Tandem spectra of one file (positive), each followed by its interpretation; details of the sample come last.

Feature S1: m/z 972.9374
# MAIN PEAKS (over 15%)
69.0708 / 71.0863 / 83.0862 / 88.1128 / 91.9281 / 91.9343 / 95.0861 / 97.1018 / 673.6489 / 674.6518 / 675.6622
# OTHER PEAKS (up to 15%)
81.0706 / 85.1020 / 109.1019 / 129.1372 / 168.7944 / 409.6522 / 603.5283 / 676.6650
Ion formula probably C63H122NO5+. This ion alone may not settle the call. Estimated probability 0.51. tR 18.1 min.

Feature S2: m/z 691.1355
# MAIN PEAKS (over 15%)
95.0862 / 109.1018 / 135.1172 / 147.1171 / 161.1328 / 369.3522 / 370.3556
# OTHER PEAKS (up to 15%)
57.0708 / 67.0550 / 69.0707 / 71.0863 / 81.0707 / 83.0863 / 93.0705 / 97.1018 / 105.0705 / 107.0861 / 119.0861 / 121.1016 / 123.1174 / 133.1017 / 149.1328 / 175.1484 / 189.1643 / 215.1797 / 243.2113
By mass alone: 135.1172 C10H15+, 109.1018 C8H13+, 95.0862 C7H11+, 83.0863 C6H11+, 81.0707 C6H9+. tR 16.8 min.

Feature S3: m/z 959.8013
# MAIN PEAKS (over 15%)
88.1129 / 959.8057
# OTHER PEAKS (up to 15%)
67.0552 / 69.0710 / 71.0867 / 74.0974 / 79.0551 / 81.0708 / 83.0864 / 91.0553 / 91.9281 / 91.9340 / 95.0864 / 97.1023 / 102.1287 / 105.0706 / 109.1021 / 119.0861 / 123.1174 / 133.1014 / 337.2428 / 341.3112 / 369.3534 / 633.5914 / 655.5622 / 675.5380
Composition C61H108NaO6+; not identified further. This ion alone may not settle the call. tR 17.1 min.

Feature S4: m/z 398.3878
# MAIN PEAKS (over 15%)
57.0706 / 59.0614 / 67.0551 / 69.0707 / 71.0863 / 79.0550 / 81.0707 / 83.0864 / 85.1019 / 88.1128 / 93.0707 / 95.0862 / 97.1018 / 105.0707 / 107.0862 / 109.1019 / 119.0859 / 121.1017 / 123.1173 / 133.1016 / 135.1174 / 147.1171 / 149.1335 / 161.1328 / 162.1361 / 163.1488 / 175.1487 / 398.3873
By mass alone: 109.1019 C8H13+, 95.0862 C7H11+, 81.0707 C6H9+, 69.0707 C5H9+, 59.0614 C2H7N2+. tR 17.6 min.

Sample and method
Source: Homo sapiens
MS platform: Q-Exactive
Preparation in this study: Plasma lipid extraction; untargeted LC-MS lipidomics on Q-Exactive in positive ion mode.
Method: positive mode LC-MS, Q-Exactive
Material: plasma
Clinical group: normal control
Project: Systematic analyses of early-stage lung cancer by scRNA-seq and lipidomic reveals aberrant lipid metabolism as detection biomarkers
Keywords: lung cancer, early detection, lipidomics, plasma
